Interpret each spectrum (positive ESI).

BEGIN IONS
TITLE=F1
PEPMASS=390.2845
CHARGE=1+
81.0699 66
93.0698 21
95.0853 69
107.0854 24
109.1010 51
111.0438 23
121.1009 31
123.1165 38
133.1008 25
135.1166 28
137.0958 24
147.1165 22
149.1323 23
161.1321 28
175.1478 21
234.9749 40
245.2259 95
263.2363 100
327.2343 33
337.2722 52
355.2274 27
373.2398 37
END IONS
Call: Ion formula probably C20H40NO6+. This ion alone may not settle the call. Confidence 0.79. Eluted at 605 s.
Fragment ions: m/z 263.2363 C18H31O+; m/z 245.2259 C18H29+; m/z 175.1478 C13H19+; m/z 161.1321 C12H17+; m/z 149.1323 C11H17+; m/z 147.1165 C11H15+; m/z 137.0958 C9H13O+; m/z 135.1166 C10H15+; m/z 123.1165 C9H15+; m/z 111.0438 C6H7O2+; m/z 109.1010 C8H13+; m/z 107.0854 C8H11+; m/z 95.0853 C7H11+; m/z 93.0698 C7H9+; m/z 81.0699 C6H9+

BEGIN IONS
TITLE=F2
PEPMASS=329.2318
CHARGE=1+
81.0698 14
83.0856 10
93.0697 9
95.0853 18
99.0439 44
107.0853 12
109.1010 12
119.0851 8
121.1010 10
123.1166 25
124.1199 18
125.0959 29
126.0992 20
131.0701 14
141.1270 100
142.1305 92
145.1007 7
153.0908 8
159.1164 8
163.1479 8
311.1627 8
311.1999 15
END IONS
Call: Ion formula probably C18H33O5+. Confidence 0.84. Eluted at 609 s.
Fragment ions: m/z 163.1479 C12H19+; m/z 159.1164 C12H15+; m/z 153.0908 C9H13O2+; m/z 141.1270 C9H17O+; m/z 131.0701 C6H11O3+; m/z 125.0959 C8H13O+; m/z 123.1166 C9H15+; m/z 119.0851 C9H11+; m/z 109.1010 C8H13+; m/z 107.0853 C8H11+; m/z 99.0439 C5H7O2+; m/z 95.0853 C7H11+; m/z 93.0697 C7H9+; m/z 83.0856 C6H11+; m/z 81.0698 C6H9+

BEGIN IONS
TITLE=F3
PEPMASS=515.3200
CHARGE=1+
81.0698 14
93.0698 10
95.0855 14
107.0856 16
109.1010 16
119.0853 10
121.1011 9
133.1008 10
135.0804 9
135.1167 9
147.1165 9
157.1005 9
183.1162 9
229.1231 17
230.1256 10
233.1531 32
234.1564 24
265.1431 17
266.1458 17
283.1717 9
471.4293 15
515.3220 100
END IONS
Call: Ion formula probably C27H47O9+. This ion alone may not settle the call. Confidence 0.84. Eluted at 618 s.
Fragment ions: m/z 515.3220 C27H47O9+ (precursor); m/z 265.1431 C15H21O4+; m/z 233.1531 C15H21O2+; m/z 183.1162 C14H15+; m/z 157.1005 C12H13+; m/z 147.1165 C11H15+; m/z 135.1167 C10H15+; m/z 135.0804 C9H11O+; m/z 119.0853 C9H11+; m/z 109.1010 C8H13+; m/z 107.0856 C8H11+; m/z 95.0855 C7H11+; m/z 93.0698 C7H9+; m/z 81.0698 C6H9+
